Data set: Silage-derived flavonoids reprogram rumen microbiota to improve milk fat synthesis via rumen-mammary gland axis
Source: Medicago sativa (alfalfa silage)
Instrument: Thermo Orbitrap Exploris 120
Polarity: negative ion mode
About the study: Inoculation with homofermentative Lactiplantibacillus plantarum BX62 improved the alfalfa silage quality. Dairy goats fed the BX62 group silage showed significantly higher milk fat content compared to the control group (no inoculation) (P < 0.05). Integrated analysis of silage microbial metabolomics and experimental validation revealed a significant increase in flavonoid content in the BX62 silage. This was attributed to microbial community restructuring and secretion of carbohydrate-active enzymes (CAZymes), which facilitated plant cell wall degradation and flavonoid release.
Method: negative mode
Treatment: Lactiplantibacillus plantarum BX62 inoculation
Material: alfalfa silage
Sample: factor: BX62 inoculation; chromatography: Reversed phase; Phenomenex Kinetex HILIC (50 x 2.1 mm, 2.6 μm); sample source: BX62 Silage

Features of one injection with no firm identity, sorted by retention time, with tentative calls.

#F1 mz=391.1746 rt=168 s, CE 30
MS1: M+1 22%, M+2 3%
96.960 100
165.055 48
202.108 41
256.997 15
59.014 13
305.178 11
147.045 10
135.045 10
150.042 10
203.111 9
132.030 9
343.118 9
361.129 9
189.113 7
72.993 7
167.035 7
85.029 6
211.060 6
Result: Ion formula probably C21H27O7-.

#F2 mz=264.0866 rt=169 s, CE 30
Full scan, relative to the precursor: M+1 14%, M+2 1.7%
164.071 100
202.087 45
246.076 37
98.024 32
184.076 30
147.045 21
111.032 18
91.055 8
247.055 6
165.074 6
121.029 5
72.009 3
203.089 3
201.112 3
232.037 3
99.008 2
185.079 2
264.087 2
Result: [M-H]- of C13H15NO5; best candidate, uncertain: N-succinyl-phenylalanine, O=C(O)CCC(=O)NC(Cc1ccccc1)C(=O)O. Likely class: Carboxylic acids and derivatives. Estimated probability 0.68.
Peak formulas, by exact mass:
m/z 91.055 C7H7-
m/z 98.024 C4H4NO2-
m/z 111.032 C5H5NO2-•
m/z 121.029 C7H5O2-
m/z 147.045 C9H7O2-
m/z 164.071 C9H10NO2-
m/z 184.076 C12H10NO- (loss of CH4O4)
m/z 202.087 C12H12NO2- (loss of CH2O3)
m/z 246.076 C13H12NO4- (loss of H2O)
m/z 264.087 C13H14NO5- (precursor)
Chance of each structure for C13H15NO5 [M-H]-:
N-succinyl-phenylalanine, O=C(O)CCC(=O)NC(Cc1ccccc1)C(=O)O (0.68)
something else (0.32)

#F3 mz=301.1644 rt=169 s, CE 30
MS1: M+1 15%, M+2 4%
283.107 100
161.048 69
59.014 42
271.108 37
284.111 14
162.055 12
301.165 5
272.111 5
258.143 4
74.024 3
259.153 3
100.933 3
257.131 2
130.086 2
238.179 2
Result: Ion formula probably C15H25O6-. Much of the strong signal is not assigned to this ion.

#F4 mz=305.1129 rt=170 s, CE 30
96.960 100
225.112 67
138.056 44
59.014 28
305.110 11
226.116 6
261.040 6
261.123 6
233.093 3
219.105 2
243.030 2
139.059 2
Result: Ion formula probably C15H17N2O5-. This ion alone may not settle the call. The spectrum may be mixed.

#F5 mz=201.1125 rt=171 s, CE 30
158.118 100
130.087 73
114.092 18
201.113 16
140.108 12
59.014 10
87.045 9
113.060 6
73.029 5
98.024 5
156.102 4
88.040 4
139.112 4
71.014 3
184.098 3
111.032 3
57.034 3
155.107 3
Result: Ion formula C10H17O4-; adduct and structure open. Much of the strong signal is not assigned to this ion.

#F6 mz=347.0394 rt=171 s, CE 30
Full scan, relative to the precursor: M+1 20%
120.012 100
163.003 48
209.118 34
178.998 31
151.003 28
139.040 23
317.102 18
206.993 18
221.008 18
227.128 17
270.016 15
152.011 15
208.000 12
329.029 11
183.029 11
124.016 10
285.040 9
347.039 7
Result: Likely formula C16H12O9 ([M-H]-, ion C16H11O9-). Estimated probability 1.00.
Peak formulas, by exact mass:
m/z 152.011 C7H4O4-•
m/z 183.029 C8H7O5-
m/z 285.040 C15H9O6- (loss of CH2O3)
m/z 329.029 C16H9O8- (loss of H2O)
m/z 347.039 C16H11O9- (precursor)

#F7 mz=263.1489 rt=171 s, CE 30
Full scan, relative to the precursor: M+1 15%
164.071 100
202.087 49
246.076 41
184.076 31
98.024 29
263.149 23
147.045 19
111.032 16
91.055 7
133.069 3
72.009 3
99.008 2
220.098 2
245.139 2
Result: Ion formula probably C12H23O6-. Much of the strong signal is not assigned to this ion.

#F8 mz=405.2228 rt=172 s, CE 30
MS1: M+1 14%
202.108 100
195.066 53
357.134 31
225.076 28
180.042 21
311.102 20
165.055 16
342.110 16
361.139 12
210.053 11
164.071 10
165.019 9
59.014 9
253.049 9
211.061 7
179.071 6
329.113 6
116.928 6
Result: The ion at 202.108 would be the monomer if this is a proton-bound dimer. Fragments with one fitting formula: 59.014 C2H3O2-.

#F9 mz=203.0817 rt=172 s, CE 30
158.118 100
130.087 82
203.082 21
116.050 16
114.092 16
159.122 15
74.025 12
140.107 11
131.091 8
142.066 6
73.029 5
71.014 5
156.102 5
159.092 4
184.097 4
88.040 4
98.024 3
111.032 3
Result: Ion formula C11H11N2O2-; adduct and structure open. The spectrum may be mixed.

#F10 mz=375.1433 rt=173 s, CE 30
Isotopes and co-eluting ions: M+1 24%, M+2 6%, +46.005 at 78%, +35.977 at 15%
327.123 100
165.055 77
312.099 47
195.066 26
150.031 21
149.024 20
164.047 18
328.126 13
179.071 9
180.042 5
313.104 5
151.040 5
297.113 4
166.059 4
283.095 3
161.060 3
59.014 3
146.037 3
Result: [M-H]- of C20H24O7; best candidate, uncertain: COc1cc(C(O)C(CO)Oc2ccc(C=CCO)cc2OC)ccc1O. Estimated probability 0.51.
Peak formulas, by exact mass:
m/z 149.024 C8H5O3-
m/z 150.031 C8H6O3-•
m/z 151.040 C8H7O3-
m/z 164.047 C9H8O3-•
m/z 165.055 C9H9O3-
m/z 179.071 C10H11O3-
m/z 195.066 C10H11O4-
m/z 297.113 C18H17O4- (loss of C2H6O3)
m/z 312.099 C18H16O5-•
m/z 327.123 C19H19O5- (loss of CH4O2)
Chance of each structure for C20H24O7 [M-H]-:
COc1cc(C(O)C(CO)Oc2ccc(C=CCO)cc2OC)ccc1O (0.51)
COc1cc(C=CCO)ccc1Oc1ccc(C(O)C(O)CO)cc1OC (0.05)
COc1cc(C(O)C(CO)Oc2cccc(OC)c2C=CCO)ccc1O (0.05)
something else (0.39)

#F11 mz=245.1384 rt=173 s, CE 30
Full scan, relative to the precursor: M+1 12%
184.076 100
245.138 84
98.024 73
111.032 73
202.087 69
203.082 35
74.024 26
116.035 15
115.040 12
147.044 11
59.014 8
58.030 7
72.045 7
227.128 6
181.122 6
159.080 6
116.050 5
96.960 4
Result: Ion formula probably C12H21O5-. Much of the strong signal is not assigned to this ion.

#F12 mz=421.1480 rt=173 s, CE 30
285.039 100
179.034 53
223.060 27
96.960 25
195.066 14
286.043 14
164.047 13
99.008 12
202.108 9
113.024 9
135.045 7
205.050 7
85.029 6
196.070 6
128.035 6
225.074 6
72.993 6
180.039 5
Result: Ion formula C21H25O9-; adduct and structure open. This ion alone may not settle the call. The spectrum may be mixed.

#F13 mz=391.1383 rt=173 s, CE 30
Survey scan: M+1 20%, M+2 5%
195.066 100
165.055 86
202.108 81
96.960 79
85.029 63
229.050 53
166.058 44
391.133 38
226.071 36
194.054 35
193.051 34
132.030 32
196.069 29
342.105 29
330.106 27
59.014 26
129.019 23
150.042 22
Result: Ion formula probably C20H23O8-.

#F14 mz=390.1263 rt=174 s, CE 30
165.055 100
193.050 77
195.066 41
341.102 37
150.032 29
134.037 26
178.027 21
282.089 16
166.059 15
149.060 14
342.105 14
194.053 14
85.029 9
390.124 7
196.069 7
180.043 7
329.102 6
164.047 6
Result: Likely formula C20H22O8 ([M-H]-, ion C20H21O8-). The selected precursor is its M+1 isotope peak. Estimated probability 0.83.

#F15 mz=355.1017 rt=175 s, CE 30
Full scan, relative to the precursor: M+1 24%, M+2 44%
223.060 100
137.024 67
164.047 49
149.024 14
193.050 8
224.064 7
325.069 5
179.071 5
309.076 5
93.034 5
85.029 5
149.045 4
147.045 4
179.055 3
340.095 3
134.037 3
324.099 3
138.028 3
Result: Likely formula C16H20O9 ([M-H]-, ion C16H19O9-). Estimated probability 0.82.
Peak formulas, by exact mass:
m/z 85.029 C4H5O2-
m/z 93.034 C6H5O-
m/z 137.024 C7H5O3-
m/z 149.024 C8H5O3-
m/z 149.045 C5H9O5-
m/z 164.047 C9H8O3-•
m/z 179.071 C10H11O3-
m/z 193.050 C10H9O4-
m/z 223.060 C11H11O5-
